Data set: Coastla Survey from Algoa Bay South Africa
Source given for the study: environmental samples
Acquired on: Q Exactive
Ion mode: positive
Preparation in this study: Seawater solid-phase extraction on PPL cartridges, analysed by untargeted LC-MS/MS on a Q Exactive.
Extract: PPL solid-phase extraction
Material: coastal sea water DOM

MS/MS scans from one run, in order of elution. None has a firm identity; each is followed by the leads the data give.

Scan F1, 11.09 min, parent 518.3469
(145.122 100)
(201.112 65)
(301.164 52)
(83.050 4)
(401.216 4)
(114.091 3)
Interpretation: Formula candidates: C30H48NO6+ (94% of fragment height). Under C30H48NO6+: main product ions: 301.164 C15H25O6+, 201.112 C10H17O4+, 145.122 C8H17O2+, 83.050 C5H7O+.

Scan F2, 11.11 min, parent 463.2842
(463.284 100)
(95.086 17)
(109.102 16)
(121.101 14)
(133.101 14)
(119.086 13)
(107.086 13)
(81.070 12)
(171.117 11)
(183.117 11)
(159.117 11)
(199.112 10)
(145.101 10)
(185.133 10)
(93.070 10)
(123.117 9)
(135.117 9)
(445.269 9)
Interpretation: Peaks explained: 119.086 C9H11+, 109.102 C8H13+, 95.086 C7H11+. Best ion formula, uncertain: C30H39O4+. (p = 0.54)

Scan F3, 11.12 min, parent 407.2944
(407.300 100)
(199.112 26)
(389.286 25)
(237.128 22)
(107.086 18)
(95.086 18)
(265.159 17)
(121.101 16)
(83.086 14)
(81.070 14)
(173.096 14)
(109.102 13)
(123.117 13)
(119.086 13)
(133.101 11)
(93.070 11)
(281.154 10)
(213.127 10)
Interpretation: Fragments with one fitting formula: 123.117 C9H15+, 119.086 C9H11+, 109.102 C8H13+, 107.086 C8H11+, 95.086 C7H11+, 93.070 C7H9+.

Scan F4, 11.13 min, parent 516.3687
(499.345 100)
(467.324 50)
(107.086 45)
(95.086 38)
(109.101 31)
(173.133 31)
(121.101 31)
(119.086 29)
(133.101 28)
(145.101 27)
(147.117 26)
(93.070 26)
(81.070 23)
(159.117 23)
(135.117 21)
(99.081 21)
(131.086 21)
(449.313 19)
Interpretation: Peaks explained: 107.086 C8H11+, 95.086 C7H11+. Best ion formula, uncertain: C31H50NO5+. (p = 0.57)

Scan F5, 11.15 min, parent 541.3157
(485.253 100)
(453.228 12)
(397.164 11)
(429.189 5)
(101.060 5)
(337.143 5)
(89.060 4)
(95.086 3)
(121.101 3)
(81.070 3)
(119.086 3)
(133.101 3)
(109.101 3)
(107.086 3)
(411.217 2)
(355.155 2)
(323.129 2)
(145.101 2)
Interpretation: Assigned ions: 485.253 C28H37O7+, 453.228 C27H33O6+. Likely formula C32H44O7 ([M+H]+, ion C32H45O7+). (p = 0.85)

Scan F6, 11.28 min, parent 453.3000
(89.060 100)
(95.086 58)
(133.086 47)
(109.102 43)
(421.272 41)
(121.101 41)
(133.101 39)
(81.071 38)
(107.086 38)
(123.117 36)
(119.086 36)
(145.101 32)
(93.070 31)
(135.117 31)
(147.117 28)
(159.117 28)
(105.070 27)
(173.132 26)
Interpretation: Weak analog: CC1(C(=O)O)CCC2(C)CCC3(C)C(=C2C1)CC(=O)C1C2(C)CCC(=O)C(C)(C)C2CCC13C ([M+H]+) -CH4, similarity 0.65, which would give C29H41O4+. Fragments with one fitting formula: 135.117 C10H15+, 123.117 C9H15+, 119.086 C9H11+, 109.102 C8H13+, 107.086 C8H11+, 95.086 C7H11+, 93.070 C7H9+, 89.060 C4H9O2+.

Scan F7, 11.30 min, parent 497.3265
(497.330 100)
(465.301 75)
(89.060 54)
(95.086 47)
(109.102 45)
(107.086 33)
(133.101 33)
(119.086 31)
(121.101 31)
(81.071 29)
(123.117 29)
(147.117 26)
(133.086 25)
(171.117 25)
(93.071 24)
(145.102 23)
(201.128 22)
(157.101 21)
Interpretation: Best ion formula, uncertain: C31H45O5+. A better scan would help confirm this. (p = 0.73)

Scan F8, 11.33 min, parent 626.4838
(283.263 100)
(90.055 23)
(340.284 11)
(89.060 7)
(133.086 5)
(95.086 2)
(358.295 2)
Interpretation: Best ion formula, uncertain: C32H68NO10+. This spectrum alone may not be enough to confirm it. (p = 0.65)

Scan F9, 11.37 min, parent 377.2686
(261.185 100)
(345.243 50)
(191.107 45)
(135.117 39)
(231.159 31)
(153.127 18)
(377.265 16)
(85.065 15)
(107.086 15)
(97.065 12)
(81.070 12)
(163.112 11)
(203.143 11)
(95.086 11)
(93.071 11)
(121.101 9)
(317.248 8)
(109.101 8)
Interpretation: Likely formula C23H36O4 ([M+H]+, ion C23H37O4+). (p = 0.88)

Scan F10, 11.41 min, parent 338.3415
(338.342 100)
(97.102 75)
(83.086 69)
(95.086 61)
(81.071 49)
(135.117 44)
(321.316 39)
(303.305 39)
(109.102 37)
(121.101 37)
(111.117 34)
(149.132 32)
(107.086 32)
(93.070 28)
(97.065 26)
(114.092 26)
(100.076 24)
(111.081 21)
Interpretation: Fragment formulas: 97.102 C7H13+, 83.086 C6H11+. Likely formula C22H43NO ([M+H]+, ion C22H44NO+). (p = 0.97)

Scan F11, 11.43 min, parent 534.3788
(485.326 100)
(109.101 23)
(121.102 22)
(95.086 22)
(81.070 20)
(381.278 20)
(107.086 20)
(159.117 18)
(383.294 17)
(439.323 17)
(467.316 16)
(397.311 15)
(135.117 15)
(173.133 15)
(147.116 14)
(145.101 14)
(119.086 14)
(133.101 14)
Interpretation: Fragment formulas: 485.326 C30H45O5+, 467.316 C30H43O4+, 109.101 C8H13+, 107.086 C8H11+, 95.086 C7H11+, 81.070 C6H9+. Best ion formula, uncertain: C31H52NO6+. (p = 0.85).
Possible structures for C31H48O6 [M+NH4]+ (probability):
- Fusidic acid, CC(=O)OC1CC2(C)C(CC(O)C3C4(C)CCC(O)C(C)C4CCC32C)C1=C(CCC=C(C)C)C(=O)O, p=0.24
- none of these, p=0.76

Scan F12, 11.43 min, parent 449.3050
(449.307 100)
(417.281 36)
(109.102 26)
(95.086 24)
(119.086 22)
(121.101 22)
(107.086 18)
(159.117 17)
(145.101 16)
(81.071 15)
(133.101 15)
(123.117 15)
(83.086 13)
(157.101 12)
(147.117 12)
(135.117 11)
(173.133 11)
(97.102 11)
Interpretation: Best ion formula, uncertain: C30H41O3+. (p = 0.82)

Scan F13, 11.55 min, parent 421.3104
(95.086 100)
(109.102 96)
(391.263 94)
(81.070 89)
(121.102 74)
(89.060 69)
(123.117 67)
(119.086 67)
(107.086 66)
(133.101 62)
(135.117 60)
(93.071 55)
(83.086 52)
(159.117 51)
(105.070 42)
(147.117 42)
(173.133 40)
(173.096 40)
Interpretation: Best ion formula, uncertain: C29H41O2+. Another ion of the same compound would help confirm this. (p = 0.89)

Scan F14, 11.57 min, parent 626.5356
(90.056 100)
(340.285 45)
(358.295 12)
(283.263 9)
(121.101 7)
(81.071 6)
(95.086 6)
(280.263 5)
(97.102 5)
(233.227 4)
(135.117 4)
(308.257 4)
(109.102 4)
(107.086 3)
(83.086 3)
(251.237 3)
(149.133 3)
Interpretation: Fragment formulas: 358.295 C20H40NO4+, 340.285 C20H38NO3+, 283.263 C18H35O2+, 95.086 C7H11+, 90.056 C3H8NO2+, 81.071 C6H9+. Likely formula C37H71NO6 ([M+H]+, ion C37H72NO6+). (p = 0.89).
Possible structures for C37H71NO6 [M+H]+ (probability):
- COC(=O)CNC(=O)CC(CCCCCCCCCCCC(C)C)OC(=O)CC(O)CCCCCCCCCCCC(C)C (in silico), p=0.22
- none of these, p=0.78

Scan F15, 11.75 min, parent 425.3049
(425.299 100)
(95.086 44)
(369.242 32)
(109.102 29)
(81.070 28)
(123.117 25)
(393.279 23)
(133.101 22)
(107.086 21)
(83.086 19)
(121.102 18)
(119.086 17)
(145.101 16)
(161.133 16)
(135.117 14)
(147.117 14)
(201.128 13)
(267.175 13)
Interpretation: Precursor loses CH4O to 393.279. Fragments with one fitting formula: 161.133 C12H17+, 135.117 C10H15+, 123.117 C9H15+, 119.086 C9H11+, 109.102 C8H13+, 107.086 C8H11+, 95.086 C7H11+, 81.070 C6H9+.

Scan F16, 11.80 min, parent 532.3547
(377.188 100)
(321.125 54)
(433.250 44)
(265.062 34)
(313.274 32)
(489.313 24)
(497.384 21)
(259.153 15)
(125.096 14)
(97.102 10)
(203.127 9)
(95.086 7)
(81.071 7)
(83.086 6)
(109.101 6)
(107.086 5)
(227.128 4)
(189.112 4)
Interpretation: Fragments with one fitting formula: 125.096 C8H13O+, 109.101 C8H13+, 107.086 C8H11+, 97.102 C7H13+, 95.086 C7H11+.

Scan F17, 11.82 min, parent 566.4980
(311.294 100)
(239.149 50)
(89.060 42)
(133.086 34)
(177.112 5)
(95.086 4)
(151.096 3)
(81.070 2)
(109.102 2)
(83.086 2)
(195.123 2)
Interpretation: Fragments with one fitting formula: 89.060 C4H9O2+.

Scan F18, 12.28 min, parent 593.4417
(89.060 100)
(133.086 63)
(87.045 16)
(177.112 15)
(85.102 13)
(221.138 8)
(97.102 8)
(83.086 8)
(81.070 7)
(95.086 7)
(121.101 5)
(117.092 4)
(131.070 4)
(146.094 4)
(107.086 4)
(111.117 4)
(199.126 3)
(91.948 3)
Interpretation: Formula candidates: C35H61O7+ (67% of fragment height). Fragments with one fitting formula: 89.060 C4H9O2+, 85.102 C6H13+.

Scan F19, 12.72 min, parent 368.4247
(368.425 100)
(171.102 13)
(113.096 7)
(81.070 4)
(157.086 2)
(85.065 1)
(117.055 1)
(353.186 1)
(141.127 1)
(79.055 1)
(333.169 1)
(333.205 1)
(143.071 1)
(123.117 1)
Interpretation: Fragments with one fitting formula: 117.055 C5H9O3+, 113.096 C7H13O+, 85.065 C5H9O+, 81.070 C6H9+, 79.055 C6H7+.

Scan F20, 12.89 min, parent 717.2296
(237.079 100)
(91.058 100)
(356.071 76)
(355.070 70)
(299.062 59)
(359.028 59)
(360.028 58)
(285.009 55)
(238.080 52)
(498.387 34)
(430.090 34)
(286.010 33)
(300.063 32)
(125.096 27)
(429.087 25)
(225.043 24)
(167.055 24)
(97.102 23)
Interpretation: Fragments with one fitting formula: 125.096 C8H13O+, 97.102 C7H13+.

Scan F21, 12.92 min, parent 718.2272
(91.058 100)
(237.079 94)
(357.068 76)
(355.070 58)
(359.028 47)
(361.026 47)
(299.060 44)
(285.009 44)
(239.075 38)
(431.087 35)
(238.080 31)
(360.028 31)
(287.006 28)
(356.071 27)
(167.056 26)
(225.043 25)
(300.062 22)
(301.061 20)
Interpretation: No confident match or formula.

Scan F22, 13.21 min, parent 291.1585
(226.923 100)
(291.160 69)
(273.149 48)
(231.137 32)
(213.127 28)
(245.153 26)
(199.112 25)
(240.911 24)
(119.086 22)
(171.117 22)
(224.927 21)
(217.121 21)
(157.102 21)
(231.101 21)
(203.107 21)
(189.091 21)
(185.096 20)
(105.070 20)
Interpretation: Fragments: 273.149 C17H21O3+, 245.153 C16H21O2+, 213.127 C15H17O+. The ion is C17H23O4+. (p = 1.00)

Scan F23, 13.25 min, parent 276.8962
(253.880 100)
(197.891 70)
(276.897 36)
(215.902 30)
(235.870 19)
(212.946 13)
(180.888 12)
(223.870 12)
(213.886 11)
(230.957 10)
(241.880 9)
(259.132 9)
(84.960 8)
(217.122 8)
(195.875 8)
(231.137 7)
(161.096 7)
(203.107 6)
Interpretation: Likely inorganic or metal-containing ion. (p = 0.80)

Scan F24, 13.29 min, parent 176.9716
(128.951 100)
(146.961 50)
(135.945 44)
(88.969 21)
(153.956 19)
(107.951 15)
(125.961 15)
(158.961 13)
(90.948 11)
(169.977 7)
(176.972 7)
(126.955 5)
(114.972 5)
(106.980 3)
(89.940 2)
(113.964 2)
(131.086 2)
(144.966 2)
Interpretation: Likely inorganic or metal-containing ion. (p = 0.80)

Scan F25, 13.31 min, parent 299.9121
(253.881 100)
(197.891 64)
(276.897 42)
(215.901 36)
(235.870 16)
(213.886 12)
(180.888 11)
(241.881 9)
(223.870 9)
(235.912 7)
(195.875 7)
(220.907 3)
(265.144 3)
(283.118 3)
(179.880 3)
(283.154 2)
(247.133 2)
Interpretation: Likely inorganic or metal-containing ion. (p = 0.80)
